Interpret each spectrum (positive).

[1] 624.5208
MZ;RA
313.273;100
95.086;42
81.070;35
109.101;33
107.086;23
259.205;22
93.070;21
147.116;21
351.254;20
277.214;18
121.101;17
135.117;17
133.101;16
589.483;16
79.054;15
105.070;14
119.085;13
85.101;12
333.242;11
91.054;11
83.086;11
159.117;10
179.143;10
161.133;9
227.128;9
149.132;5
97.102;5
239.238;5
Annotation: Ion formula probably C37H70NO6+. RT 6.6 min.
Peak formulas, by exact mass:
- 589.483 C37H65O5+
- 351.254 C21H35O4+
- 333.242 C21H33O3+
- 313.273 C19H37O3+
- 239.238 C16H31O+
- 227.128 C12H19O4+
- 179.143 C12H19O+
- 161.133 C12H17+
- 159.117 C12H15+
- 149.132 C11H17+
- 147.116 C11H15+
- 135.117 C10H15+
- 133.101 C10H13+
- 121.101 C9H13+
- 119.085 C9H11+
- 109.101 C8H13+
- 107.086 C8H11+
- 105.070 C8H9+
- 97.102 C7H13+
- 95.086 C7H11+
- 93.070 C7H9+
- 91.054 C7H7+
- 85.101 C6H13+
- 83.086 C6H11+
- 81.070 C6H9+
- 79.054 C6H7+

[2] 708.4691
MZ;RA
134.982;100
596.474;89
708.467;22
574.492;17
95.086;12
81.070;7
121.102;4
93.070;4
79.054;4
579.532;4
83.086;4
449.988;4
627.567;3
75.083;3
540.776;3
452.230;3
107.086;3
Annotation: Ion formula probably C38H69NaO8P+. The selected precursor is its M+1 isotope peak. RT 6.7 min.

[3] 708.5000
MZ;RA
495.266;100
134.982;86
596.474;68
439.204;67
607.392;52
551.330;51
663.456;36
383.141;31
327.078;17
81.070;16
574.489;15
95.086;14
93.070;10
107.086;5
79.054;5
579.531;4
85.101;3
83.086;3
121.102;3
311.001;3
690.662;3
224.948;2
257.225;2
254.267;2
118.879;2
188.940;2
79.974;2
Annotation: Fragments with one fitting formula: 95.086 C7H11+, 93.070 C7H9+, 81.070 C6H9+. RT 7.6 min.

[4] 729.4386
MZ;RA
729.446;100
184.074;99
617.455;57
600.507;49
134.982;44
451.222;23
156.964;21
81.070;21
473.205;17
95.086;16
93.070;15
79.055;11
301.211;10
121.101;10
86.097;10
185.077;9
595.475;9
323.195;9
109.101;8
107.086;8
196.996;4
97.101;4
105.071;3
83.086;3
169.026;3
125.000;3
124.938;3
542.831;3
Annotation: Fragments with one fitting formula: 121.101 C9H13+, 109.101 C8H13+, 107.086 C8H11+, 95.086 C7H11+, 93.070 C7H9+, 86.097 C5H12N+, 81.070 C6H9+, 79.055 C6H7+. RT 7.7 min.

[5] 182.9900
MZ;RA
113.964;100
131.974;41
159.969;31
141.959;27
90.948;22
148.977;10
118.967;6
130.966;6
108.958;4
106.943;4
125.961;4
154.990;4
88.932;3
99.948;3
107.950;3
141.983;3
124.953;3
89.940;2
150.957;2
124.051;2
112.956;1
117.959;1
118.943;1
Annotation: Likely inorganic or metal-containing ion. RT 7.8 min.

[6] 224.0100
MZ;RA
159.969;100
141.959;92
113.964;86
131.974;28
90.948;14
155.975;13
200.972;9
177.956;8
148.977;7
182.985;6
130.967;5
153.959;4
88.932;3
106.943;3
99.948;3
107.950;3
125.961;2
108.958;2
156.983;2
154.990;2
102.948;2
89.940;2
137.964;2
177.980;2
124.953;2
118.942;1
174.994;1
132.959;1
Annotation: Likely inorganic or metal-containing ion. RT 7.8 min.

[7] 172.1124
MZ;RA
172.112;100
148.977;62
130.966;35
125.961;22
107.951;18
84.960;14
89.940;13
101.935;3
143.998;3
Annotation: Likely inorganic or metal-containing ion. RT 8.6 min.

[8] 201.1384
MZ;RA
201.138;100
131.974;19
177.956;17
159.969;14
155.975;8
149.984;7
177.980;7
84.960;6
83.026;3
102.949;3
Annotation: Likely inorganic or metal-containing ion. RT 8.6 min.

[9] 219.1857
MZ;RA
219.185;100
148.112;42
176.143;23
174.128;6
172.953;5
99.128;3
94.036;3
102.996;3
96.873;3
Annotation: Ion formula probably C14H23N2+. RT 8.6 min.
Peak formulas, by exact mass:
- 219.185 C14H23N2+ (precursor)
- 176.143 C12H18N+
- 174.128 C12H16N+
- 148.112 C10H14N+

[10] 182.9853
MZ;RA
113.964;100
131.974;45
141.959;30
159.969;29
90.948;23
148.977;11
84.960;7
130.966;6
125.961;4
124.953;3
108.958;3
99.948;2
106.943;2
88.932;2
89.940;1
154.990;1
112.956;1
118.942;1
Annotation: Likely inorganic or metal-containing ion. RT 8.6 min.

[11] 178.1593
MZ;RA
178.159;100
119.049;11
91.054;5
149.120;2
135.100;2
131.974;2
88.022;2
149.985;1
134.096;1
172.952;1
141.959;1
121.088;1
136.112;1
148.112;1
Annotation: Ion formula probably C12H20N+. RT 8.6 min.

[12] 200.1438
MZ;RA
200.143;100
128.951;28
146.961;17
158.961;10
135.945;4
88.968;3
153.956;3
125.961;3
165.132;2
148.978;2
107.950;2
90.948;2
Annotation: Likely inorganic or metal-containing ion. RT 8.8 min.

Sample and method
Organism or sample type: Cucumis melo
Mass spectrometer: Q Exactive
Study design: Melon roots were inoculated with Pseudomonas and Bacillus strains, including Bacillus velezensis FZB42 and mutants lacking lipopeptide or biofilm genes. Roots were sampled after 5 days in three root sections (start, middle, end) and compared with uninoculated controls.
Time: 5 days
Material: root, middle section
Study: bacterized roots
